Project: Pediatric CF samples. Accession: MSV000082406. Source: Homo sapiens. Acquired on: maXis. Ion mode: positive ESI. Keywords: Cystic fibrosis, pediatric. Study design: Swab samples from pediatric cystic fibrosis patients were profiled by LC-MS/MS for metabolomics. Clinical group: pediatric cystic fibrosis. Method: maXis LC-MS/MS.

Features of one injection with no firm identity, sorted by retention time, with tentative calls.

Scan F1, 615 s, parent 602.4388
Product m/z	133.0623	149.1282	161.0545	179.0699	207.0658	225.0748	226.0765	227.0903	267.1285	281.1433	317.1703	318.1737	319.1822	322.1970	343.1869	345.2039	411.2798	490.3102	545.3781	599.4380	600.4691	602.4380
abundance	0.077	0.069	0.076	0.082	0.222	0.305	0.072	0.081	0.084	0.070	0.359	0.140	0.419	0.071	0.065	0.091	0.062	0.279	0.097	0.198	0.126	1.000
Fragments with one fitting formula: 149.1282 C6H17N2O2+.

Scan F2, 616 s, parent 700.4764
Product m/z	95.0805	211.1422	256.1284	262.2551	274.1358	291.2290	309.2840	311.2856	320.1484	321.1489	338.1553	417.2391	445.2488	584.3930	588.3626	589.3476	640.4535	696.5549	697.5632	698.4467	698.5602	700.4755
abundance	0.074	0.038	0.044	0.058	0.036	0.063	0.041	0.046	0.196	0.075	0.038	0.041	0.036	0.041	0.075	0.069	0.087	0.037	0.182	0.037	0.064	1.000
Tentative composition C41H66NO8+.

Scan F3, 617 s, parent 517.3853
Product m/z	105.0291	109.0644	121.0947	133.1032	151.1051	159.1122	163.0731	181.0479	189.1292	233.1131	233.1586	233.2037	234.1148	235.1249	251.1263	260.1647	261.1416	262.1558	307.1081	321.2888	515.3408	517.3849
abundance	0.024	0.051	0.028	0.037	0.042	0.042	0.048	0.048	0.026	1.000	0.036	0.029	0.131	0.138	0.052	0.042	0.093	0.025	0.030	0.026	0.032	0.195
Tentative composition C30H54NaO5+. This ion alone may not settle the call.
Annotated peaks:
  109.0644: C7H9O+
  163.0731: C8H12NaO2+
  233.1131: C12H18NaO3+
  251.1263: C14H19O4+
  517.3849: C30H54NaO5+ (precursor)
